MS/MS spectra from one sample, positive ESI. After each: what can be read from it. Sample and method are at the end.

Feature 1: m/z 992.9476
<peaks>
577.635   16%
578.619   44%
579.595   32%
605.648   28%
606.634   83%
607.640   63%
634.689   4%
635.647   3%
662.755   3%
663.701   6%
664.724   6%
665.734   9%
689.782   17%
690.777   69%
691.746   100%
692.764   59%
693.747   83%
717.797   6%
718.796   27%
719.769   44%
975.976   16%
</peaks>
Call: Best ion formula, uncertain: C63H124NO6+. The selected precursor is its M+2 isotope peak. Estimated probability 0.69. tR 74.2 min.

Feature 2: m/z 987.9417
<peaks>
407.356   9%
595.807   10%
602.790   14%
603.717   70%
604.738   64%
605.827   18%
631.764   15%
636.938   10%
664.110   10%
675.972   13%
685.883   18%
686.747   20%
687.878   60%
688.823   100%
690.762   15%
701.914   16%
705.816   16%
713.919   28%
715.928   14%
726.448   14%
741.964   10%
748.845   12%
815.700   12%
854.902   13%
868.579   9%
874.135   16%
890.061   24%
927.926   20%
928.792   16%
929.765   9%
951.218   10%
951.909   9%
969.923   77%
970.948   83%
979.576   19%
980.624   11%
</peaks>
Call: Best ion formula, uncertain: C63H123N2O5+. This ion alone may not settle the call. tR 74.1 min.

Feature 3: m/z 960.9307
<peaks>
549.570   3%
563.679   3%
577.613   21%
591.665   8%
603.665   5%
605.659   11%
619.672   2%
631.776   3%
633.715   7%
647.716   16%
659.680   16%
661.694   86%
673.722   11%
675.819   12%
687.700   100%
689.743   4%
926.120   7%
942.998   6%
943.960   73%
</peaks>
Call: Peaks explained: 687.700 C47H91O2+, 673.722 C47H93O+, 605.659 C42H85O+. Best ion formula, uncertain: C62H122NO5+. tR 74.3 min.

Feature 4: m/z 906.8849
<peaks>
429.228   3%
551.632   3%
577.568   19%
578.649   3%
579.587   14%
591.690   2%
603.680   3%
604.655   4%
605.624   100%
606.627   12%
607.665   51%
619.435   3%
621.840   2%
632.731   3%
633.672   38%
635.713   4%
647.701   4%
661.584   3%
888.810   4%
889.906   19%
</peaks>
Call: Best ion formula, uncertain: C58H116NO5+. Estimated probability 0.79. tR 73.9 min.

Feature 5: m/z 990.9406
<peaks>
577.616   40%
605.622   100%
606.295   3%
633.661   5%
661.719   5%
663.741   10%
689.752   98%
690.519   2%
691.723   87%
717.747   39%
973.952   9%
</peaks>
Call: Best ion formula, uncertain: C63H124NO6+. A better scan would help confirm this. Estimated probability 0.73. tR 74.2 min.

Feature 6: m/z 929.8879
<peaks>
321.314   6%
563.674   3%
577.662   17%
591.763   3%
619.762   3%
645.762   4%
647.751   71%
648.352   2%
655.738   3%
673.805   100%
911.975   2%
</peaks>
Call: Best ion formula, uncertain: C61H117O5+. A better scan would help confirm this. tR 74.0 min.

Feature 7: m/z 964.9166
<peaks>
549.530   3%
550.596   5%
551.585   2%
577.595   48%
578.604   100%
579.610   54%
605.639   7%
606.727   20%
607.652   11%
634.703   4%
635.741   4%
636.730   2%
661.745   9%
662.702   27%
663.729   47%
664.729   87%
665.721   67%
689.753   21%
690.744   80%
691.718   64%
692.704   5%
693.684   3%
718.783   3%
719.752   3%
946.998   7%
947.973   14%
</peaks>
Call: Best ion formula, uncertain: C61H120NO6+. The selected precursor is its M+2 isotope peak. tR 73.7 min.

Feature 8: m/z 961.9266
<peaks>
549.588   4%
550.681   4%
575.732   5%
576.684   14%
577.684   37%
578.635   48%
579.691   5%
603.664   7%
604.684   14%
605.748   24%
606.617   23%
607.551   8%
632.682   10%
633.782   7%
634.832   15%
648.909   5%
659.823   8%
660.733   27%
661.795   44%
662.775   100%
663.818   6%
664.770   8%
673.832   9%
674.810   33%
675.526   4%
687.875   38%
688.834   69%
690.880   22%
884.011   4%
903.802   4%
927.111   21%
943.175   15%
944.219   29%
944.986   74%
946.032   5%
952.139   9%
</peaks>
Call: Best ion formula, uncertain: C61H121N2O5+. This ion alone may not settle the call. tR 74.1 min.

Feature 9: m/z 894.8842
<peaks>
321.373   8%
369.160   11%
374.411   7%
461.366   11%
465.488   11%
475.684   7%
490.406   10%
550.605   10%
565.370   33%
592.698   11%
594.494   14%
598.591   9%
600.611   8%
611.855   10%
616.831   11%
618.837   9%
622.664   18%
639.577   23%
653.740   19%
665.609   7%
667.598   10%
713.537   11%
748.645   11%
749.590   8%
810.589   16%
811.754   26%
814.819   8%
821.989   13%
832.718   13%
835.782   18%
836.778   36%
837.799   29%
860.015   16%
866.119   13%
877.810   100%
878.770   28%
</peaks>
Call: Best ion formula, uncertain: C57H116NO5+. A better scan would help confirm this. Some main peaks are unassigned, so the spectrum may be mixed. tR 74.3 min.

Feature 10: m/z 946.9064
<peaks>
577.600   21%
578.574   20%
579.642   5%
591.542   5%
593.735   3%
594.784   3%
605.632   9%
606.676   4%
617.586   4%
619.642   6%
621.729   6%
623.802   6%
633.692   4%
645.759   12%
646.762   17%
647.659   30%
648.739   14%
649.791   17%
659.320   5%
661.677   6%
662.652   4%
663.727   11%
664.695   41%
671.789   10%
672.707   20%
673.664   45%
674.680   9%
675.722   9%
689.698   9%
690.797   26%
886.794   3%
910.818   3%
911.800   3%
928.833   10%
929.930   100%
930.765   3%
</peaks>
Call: Best ion formula, uncertain: C61H118NO5+. The selected precursor is its M+2 isotope peak. tR 73.7 min.

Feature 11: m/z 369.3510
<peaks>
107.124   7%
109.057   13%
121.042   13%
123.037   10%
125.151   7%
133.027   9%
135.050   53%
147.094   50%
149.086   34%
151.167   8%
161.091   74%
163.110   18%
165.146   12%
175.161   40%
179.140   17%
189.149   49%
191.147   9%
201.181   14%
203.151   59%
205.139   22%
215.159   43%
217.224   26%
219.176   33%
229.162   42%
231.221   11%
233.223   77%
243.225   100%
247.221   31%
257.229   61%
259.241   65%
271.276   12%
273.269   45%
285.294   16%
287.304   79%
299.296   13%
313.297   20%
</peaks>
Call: Composition C27H45+; not identified further. A better scan would help confirm this. Some main peaks are unassigned, so the spectrum may be mixed. tR 74.2 min.

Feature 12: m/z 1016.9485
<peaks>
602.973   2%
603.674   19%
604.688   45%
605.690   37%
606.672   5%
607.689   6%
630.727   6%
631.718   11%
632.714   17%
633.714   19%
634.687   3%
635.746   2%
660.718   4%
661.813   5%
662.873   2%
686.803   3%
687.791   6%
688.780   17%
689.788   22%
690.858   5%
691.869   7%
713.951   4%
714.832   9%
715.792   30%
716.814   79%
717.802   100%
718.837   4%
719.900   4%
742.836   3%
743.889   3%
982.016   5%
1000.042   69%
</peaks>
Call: Best ion formula, uncertain: C65H124NO6+. The selected precursor is its M+2 isotope peak. tR 73.7 min.

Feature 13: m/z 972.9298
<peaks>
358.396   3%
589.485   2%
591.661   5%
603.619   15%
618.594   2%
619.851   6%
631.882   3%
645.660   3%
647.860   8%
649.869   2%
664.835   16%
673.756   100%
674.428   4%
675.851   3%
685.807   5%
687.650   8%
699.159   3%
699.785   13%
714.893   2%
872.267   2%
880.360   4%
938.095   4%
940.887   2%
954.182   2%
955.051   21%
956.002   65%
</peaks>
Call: Best ion formula, uncertain: C63H122NO5+. tR 74.0 min.

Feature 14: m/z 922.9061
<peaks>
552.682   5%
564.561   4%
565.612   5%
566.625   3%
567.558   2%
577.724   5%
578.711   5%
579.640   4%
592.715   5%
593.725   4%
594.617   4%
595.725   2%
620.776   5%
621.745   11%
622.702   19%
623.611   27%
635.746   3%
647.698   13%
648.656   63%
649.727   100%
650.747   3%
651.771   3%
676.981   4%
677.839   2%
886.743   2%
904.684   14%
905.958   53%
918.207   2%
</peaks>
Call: Best ion formula, uncertain: C59H118NO5+. The selected precursor is its M+2 isotope peak. tR 74.1 min.

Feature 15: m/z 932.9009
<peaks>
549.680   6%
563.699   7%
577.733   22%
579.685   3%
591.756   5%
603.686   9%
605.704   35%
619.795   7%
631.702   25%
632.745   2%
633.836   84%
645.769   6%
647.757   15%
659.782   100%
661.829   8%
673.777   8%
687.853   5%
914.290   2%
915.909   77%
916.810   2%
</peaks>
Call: Best ion formula, uncertain: C60H118NO5+. A better scan would help confirm this. tR 73.8 min.

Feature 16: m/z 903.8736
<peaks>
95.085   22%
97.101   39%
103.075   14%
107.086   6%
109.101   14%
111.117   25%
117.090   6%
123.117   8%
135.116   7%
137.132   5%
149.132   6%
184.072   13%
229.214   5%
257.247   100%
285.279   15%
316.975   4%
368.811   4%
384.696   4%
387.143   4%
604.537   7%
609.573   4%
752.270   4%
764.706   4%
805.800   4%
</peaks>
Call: Best ion formula, uncertain: C59H115O5+. tR 74.1 min.

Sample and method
Organism: Homo sapiens
MS platform: LTQ Orbitrap Velos
Preparation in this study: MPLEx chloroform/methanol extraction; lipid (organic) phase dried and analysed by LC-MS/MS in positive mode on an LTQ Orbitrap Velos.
This injection: method: lipidomics, positive mode; time: 3 hours; treatment: MERS-CoV expressing RFP infection; material: Calu-3 2B4 cells
Project: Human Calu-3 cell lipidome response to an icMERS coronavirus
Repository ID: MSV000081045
